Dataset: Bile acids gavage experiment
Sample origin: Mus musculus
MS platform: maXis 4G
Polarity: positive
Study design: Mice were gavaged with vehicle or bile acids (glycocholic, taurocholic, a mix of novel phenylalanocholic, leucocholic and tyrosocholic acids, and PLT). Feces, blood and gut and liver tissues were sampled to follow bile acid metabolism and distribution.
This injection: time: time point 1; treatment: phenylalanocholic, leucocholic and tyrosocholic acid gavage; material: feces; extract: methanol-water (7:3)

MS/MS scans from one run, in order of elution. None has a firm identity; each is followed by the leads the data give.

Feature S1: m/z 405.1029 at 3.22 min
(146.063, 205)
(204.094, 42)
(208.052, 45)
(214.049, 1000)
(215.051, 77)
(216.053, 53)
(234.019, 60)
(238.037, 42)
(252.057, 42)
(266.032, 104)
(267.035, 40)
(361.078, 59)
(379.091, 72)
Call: Candidate ion formulas, none certain: C18H21N4O3S2+ (93% of fragment height). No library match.

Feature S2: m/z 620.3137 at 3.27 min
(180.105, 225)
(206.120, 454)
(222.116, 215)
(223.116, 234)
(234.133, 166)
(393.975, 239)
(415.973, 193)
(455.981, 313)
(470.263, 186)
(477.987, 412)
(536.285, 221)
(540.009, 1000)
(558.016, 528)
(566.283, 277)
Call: Tentative composition C25H50NO16+. This spectrum alone may not be enough to confirm it. Much of the strong signal is not assigned to this ion.

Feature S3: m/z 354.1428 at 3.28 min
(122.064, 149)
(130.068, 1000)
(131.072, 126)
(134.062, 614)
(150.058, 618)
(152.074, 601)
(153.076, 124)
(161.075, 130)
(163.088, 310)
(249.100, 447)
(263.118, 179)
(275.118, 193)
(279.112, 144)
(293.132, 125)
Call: Losses from the precursor: C2H5NO2 to 279.112. No formula scored well. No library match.

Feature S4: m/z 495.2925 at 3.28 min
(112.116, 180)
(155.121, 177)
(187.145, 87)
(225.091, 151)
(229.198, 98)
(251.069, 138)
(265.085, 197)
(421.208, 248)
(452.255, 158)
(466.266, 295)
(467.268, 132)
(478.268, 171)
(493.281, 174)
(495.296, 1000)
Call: Tentative composition C28H39N4O4+. A better scan would help confirm this.

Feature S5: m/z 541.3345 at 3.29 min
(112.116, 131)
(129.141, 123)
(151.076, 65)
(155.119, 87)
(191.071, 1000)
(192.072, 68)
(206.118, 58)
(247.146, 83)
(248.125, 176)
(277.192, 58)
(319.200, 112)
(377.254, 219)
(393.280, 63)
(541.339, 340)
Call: Ion C30H45N4O5+, likely [M+H]+ of C30H44N4O5; structure open. (p = 0.86).
Peak assignments: 151.076 = C9H11O2+; 155.119 = C8H15N2O+; 191.071 = C11H11O3+; 206.118 = C12H16NO2+; 247.146 = C14H19N2O2+; 248.125 = C9H18N3O5+; 277.192 = C16H25N2O2+; 377.254 = C20H33N4O3+; 393.280 = C27H37O2+; 541.339 = C30H45N4O5+ (precursor)

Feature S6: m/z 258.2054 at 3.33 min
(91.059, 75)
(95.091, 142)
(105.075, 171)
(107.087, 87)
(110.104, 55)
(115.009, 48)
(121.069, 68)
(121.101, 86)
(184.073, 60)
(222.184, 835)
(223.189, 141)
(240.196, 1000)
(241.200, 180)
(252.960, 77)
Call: Ion C14H28NO3+, likely [M+H]+ of C14H27NO3; structure open. (p = 0.87).
Possible structures for C14H27NO3 [M+H]+ (probability): CC1NC(CCCCCCCC(=O)O)CCC1O: 12%; something else: 88%
Peak assignments: 121.101 = C9H13+; 222.184 = C14H24NO+ (2 H2O lost); 240.196 = C14H26NO2+ (H2O lost)

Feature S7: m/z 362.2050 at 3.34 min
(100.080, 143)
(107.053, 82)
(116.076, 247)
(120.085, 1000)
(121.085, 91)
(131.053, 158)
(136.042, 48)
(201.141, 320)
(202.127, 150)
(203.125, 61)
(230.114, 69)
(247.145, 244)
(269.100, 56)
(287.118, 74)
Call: Tentative composition C19H28N3O4+. Much of the strong signal is not assigned to this ion.

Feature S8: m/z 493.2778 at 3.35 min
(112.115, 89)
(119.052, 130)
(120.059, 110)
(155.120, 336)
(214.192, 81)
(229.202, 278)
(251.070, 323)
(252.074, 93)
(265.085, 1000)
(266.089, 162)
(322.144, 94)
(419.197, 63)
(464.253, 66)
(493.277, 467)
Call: [M+H]+ of C28H36N4O4; a weak lead is O=C1CC2NCCCNCCCCN(CCCN1)C(=O)C1c3c(cccc32)OC1c1ccc(O)cc1 or something close to it. (p = 0.51).
Possible structures for C28H36N4O4 [M+H]+ (probability): O=C1C2c3cc(ccc3OC2c2ccc(O)cc2)C2CC(O)=NCCCN1CCCCNCCCN2: 27%; O=C1CC2NCCCNCCCCN(CCCN1)C(=O)C=Cc1ccc(O)c(c1)Oc1ccc2cc1: 15%; O=C1CC2NCCCNCCCCN(CCCN1)C(=O)C1c3c(cccc32)OC1c1ccc(O)cc1: 14%; something else: 44%
Peak assignments: 214.192 = C11H24N3O+; 229.202 = C11H25N4O+; 251.070 = C16H11O3+; 322.144 = C20H20NO3+; 419.197 = C25H27N2O4+ (C3H10N2 lost); 464.253 = C27H34N3O4+ (CH3N lost); 493.277 = C28H37N4O4+ (precursor)

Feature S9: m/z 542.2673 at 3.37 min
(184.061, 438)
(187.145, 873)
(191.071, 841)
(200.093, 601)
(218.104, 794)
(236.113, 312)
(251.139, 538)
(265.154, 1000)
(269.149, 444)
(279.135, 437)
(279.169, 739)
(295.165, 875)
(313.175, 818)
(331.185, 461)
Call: Ion C25H40N3O10+, likely [M+H]+ of C25H39N3O10; structure open. (p = 0.78).
Possible structures for C25H39N3O10 [M+H]+ (probability): CC(C)CC(NC(=O)C(NCC(=O)C(O)C(O)C(O)CO)C(C)O)C(=O)NC(Cc1ccccc1)C(=O)O (in silico): 11%; CCC(C)C(NC(=O)C(NCC(=O)C(O)C(O)C(O)CO)C(C)O)C(=O)NC(Cc1ccccc1)C(=O)O (in silico): 7%; something else: 82%
Peak assignments: 184.061 = C8H10NO4+; 187.145 = C9H19N2O2+; 191.071 = C11H11O3+; 200.093 = C9H14NO4+; 218.104 = C9H16NO5+; 236.113 = C9H18NO6+; 251.139 = C13H19N2O3+; 265.154 = C14H21N2O3+; 269.149 = C13H21N2O4+; 279.135 = C14H19N2O4+; 279.169 = C15H23N2O3+; 295.165 = C15H23N2O4+; 313.175 = C15H25N2O5+; 331.185 = C15H27N2O6+

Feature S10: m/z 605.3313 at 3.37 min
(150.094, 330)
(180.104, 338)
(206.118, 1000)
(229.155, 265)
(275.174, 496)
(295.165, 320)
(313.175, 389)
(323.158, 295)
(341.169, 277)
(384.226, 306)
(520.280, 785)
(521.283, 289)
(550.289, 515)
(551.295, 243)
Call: Ion C27H49N4O11+, likely [M+H]+ of C27H48N4O11; structure open. A better scan would help confirm this. (p = 0.74).
Peak assignments: 206.118 = C12H16NO2+; 229.155 = C11H21N2O3+; 275.174 = C16H23N2O2+; 295.165 = C15H23N2O4+; 550.289 = C23H42N4O11+•

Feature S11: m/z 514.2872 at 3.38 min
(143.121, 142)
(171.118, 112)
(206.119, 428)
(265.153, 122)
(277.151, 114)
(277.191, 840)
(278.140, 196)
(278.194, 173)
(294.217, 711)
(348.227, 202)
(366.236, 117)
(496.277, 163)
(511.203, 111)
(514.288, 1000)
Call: Fragments with one fitting formula: 171.118 C13H15+. No formula scored well. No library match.

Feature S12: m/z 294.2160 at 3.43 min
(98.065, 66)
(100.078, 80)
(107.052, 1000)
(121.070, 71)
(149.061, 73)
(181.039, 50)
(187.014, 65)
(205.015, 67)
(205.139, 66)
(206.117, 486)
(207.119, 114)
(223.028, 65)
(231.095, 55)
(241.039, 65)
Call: Tentative composition C16H28N3O2+. Much of the strong signal is not assigned to this ion.

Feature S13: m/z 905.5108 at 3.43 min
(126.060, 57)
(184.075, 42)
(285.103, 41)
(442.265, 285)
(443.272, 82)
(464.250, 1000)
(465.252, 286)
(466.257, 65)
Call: Tentative composition C50H70N6NaO8+. Another ion of the same compound would help confirm this. (p = 0.68)

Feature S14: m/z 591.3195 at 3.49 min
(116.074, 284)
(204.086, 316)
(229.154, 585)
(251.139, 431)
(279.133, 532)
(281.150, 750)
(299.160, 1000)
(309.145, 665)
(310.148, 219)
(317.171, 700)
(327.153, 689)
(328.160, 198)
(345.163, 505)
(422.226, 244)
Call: Ion C26H47N4O11+, likely [M+H]+ of C26H46N4O11; structure open. (p = 0.74).
Peak assignments: 204.086 = C8H14NO5+; 229.154 = C11H21N2O3+; 251.139 = C13H19N2O3+; 279.133 = C14H19N2O4+; 281.150 = C14H21N2O4+; 299.160 = C14H23N2O5+; 309.145 = C15H21N2O5+; 317.171 = C14H25N2O6+; 345.163 = C10H25N4O9+

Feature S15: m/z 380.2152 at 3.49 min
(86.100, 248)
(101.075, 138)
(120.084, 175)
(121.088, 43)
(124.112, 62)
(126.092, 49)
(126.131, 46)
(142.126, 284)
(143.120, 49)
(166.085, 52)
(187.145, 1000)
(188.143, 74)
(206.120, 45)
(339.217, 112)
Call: [M+H]+ of C19H29N3O5; a weak lead is Thr-Ile-Phe, CCC(C)C(NC(=O)C(N)C(C)O)C(=O)NC(Cc1ccccc1)C(=O)O or something close to it. Likely class: Polypeptides. (p = 0.52).
Possible structures for C19H29N3O5 [M+H]+ (probability): Thr-Ile-Phe, CCC(C)C(NC(=O)C(N)C(C)O)C(=O)NC(Cc1ccccc1)C(=O)O: 8%; Ile-Thr-Phe, CCC(C)C(N)C(=O)NC(C(=O)NC(Cc1ccccc1)C(=O)O)C(C)O: 5%; Leu-Thr-Phe, CC(C)CC(N)C(=O)NC(C(=O)NC(Cc1ccccc1)C(=O)O)C(C)O: 4%; Thr-Leu-Phe, CC(C)CC(NC(=O)C(N)C(C)O)C(=O)NC(Cc1ccccc1)C(=O)O: 4%; something else: 79%
Peak assignments: 124.112 = C8H14N+; 126.092 = C7H12NO+; 187.145 = C9H19N2O2+; 188.143 = C13H18N+; 339.217 = C17H29N3O4+•

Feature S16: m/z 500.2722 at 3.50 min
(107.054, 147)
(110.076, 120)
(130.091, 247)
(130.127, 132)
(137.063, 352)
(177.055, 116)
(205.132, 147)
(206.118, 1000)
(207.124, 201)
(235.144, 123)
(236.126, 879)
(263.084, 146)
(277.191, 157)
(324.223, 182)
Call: Ion C27H38N3O6+, likely [M+H]+ of C27H37N3O6; structure open. (p = 0.90).
Possible structures for C27H37N3O6 [M+H]+ (probability): COc1cc(C=CC(=O)NCCCCNCCCNC(=O)CCc2ccc(O)c(OC)c2)ccc1O (in silico): 10%; something else: 90%
Peak assignments: 177.055 = C10H9O3+; 206.118 = C12H16NO2+; 207.124 = C9H19O5+; 235.144 = C13H19N2O2+; 263.084 = C21H11+; 277.191 = C16H25N2O2+

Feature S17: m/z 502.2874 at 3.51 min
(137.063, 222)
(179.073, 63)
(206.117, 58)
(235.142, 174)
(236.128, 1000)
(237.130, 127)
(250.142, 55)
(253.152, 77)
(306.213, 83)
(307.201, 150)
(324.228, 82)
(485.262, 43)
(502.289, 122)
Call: Tentative composition C27H40N3O6+. (p = 0.60).
Possible structures for C27H39N3O6 [M+H]+ (probability): COc1cc(CCC(=O)NCCCN(CCCCN)C(=O)CCc2ccc(O)c(OC)c2)ccc1O (in silico): 9%; COc1cc(CCC(=O)NCCCCNCCCNC(=O)CCc2ccc(O)c(OC)c2)ccc1O (in silico): 4%; something else: 87%
Peak assignments: 206.117 = C12H16NO2+; 236.128 = C13H18NO3+; 307.201 = C17H27N2O3+; 324.228 = C17H30N3O3+; 485.262 = C27H37N2O6+ (NH3 lost); 502.289 = C27H40N3O6+ (precursor)

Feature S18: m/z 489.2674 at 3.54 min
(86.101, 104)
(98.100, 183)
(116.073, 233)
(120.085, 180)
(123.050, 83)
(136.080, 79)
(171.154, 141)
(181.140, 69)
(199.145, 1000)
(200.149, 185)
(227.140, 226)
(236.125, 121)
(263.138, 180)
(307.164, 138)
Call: Tentative composition C25H37N4O6+. (p = 0.54).
Peak assignments: 199.145 = C10H19N2O2+; 227.140 = C11H19N2O3+; 236.125 = C8H18N3O5+; 263.138 = C14H19N2O3+; 307.164 = C16H23N2O4+

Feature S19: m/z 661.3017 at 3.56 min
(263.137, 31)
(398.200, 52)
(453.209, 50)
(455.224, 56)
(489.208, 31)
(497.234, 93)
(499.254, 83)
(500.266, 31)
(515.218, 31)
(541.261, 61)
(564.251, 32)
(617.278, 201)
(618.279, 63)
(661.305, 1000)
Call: Tentative composition C30H46N4NaO11+. (p = 0.68).
Peak assignments: 398.200 = C16H32NO10+; 499.254 = C24H36N4NaO6+; 564.251 = C25H39N3NaO10+ (C5H7NO lost); 661.305 = C30H46N4NaO11+ (precursor)

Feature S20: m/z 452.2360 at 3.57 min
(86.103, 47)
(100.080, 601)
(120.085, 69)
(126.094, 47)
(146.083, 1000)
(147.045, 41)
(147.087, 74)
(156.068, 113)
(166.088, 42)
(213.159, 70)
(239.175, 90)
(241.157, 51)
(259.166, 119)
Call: Ion C22H34N3O7+, likely [M+H]+ of C22H33N3O7; structure open. (p = 0.85).
Peak assignments: 146.083 = C9H10N2+•; 147.045 = C9H7O2+; 156.068 = C10H8N2+•; 213.159 = C11H21N2O2+; 239.175 = C13H23N2O2+; 241.157 = C12H21N2O3+; 259.166 = C12H23N2O4+

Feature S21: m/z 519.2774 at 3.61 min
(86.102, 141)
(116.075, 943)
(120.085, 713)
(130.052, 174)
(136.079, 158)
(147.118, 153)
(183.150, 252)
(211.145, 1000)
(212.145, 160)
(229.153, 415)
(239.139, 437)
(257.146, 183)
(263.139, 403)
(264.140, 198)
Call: Ion C26H39N4O7+, likely [M+H]+ of C26H38N4O7; structure open. Likely class: Carboxylic acids and derivatives. (p = 0.85).
Peak assignments: 130.052 = C8H6N2+•; 147.118 = C11H15+; 183.150 = C10H19N2O+; 211.145 = C11H19N2O2+; 212.145 = C15H18N+; 229.153 = C11H21N2O3+; 239.139 = C12H19N2O3+; 257.146 = C7H21N4O6+; 263.139 = C14H19N2O3+

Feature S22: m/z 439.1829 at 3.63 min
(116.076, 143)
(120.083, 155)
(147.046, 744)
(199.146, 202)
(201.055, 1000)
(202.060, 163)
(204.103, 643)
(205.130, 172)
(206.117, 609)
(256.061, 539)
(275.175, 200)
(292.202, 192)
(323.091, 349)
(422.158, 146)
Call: Ion C24H27N2O6+, likely [M+H]+ of C24H26N2O6; structure open. A better scan would help confirm this. (p = 0.70).
Peak assignments: 199.146 = C10H19N2O2+; 201.055 = C12H9O3+; 204.103 = C12H14NO2+; 206.117 = C12H16NO2+; 256.061 = C14H10NO4+; 275.175 = C16H23N2O2+; 323.091 = C19H15O5+; 422.158 = C24H24NO6+ (NH3 lost)

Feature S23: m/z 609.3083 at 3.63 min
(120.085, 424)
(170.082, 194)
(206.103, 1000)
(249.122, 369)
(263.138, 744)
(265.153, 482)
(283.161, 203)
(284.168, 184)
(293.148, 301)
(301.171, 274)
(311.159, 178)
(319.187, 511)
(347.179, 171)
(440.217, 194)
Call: Ion C29H45N4O10+, likely [M+H]+ of C29H44N4O10; structure open. (p = 0.88).
Peak assignments: 170.082 = C8H12NO3+; 206.103 = C8H16NO5+; 265.153 = C14H21N2O3+; 283.161 = C9H23N4O6+; 319.187 = C14H27N2O6+; 347.179 = C10H27N4O9+; 440.217 = C21H32N2O8+•

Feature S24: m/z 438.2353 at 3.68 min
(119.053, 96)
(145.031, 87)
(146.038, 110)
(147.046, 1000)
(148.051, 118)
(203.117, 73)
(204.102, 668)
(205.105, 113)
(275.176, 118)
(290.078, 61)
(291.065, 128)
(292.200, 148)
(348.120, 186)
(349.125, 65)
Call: Tentative composition C25H32N3O4+. A better scan would help confirm this. Much of the strong signal is not assigned to this ion.

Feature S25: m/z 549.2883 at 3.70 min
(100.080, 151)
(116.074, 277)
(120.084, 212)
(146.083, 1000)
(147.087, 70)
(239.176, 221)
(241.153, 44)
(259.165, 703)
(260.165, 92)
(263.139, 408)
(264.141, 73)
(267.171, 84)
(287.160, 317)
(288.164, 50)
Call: Tentative composition C27H41N4O8+. (p = 0.63).
Peak assignments: 146.083 = C9H10N2+•; 239.176 = C13H23N2O2+; 259.165 = C12H23N2O4+; 263.139 = C14H19N2O3+; 267.171 = C14H23N2O3+; 287.160 = C13H23N2O5+

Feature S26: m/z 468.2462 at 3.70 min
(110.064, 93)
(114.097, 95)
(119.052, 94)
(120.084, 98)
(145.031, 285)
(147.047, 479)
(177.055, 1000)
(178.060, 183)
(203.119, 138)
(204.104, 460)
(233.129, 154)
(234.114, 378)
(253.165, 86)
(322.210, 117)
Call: [M+H]+ of C26H33N3O5; a weak lead is COc1cc(C=CC(=O)NCCCCNCCCNC(=O)C=Cc2ccc(O)cc2)ccc1O or something close to it. (p = 0.52).
Possible structures for C26H33N3O5 [M+H]+ (probability): COc1cc(C=CC(=O)NCCCCNCCCNC(=O)C=Cc2ccc(O)cc2)ccc1O: 6%; COc1cc(C=CC(=O)NCCCNCCCCNC(=O)C=Cc2ccc(O)cc2)ccc1O: 5%; COc1cc(C=CC(=O)N(CCCCN)CCCNC(=O)C=Cc2ccc(O)cc2)ccc1O: 4%; COc1cc(C=CC(=O)N(CCCN)CCCCNC(=O)C=Cc2ccc(O)cc2)ccc1O: 4%; COc1cc(C=CC(=O)NCCCN(CCCCN)C(=O)C=Cc2ccc(O)cc2)ccc1O: 3%; something else: 78%
Peak assignments: 177.055 = C10H9O3+; 203.119 = C12H15N2O+; 233.129 = C13H17N2O2+; 234.114 = C13H16NO3+

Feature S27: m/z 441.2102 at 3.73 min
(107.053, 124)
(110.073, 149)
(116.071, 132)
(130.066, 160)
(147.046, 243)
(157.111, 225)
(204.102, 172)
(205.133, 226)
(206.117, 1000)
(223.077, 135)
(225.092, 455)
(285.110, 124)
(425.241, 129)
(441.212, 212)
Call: Tentative composition C23H29N4O5+. (p = 0.53).
Possible structures for C23H25N3O5 [M+NH4]+ (probability): COC(=O)c1[nH]c2ccccc2c1NC(=O)CN1CCc2cc(OC)c(OC)cc2C1: 14%; something else: 86%
Peak assignments: 116.071 = C5H10NO2+; 130.066 = C9H8N+; 204.102 = C12H14NO2+; 205.133 = C12H17N2O+; 206.117 = C12H16NO2+; 223.077 = C15H11O2+; 225.092 = C15H13O2+; 441.212 = C23H29N4O5+ (precursor)

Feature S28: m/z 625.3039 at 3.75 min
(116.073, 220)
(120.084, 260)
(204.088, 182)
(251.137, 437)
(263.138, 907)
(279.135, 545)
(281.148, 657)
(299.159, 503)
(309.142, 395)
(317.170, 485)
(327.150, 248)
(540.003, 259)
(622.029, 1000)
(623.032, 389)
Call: Ion C29H45N4O11+, likely [M+H]+ of C29H44N4O11; structure open. (p = 0.79).
Possible structures for C29H44N4O11 [M+H]+ (probability): CC(C)CC(NC(=O)C(CO)NCC(=O)C(O)C(O)C(O)CO)C(=O)NC(Cc1ccccc1)C(=O)N1CCCC1C(=O)O (in silico): 8%; CCC(C)C(NC(=O)C(CO)NCC(=O)C(O)C(O)C(O)CO)C(=O)NC(Cc1ccccc1)C(=O)N1CCCC1C(=O)O (in silico): 6%; something else: 86%
Peak assignments: 204.088 = C8H14NO5+; 279.135 = C14H19N2O4+; 281.148 = C14H21N2O4+; 299.159 = C14H23N2O5+; 309.142 = C10H21N4O7+; 317.170 = C14H25N2O6+

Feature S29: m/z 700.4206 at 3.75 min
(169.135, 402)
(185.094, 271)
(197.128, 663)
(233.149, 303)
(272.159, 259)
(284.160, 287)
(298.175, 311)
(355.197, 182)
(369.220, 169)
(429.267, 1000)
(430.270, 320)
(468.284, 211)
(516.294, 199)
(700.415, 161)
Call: Tentative composition C32H58N7O10+. (p = 0.59).
Peak assignments: 169.135 = C9H17N2O+; 185.094 = C11H11N3+•; 197.128 = C10H17N2O2+; 284.160 = C13H22N3O4+; 298.175 = C14H24N3O4+
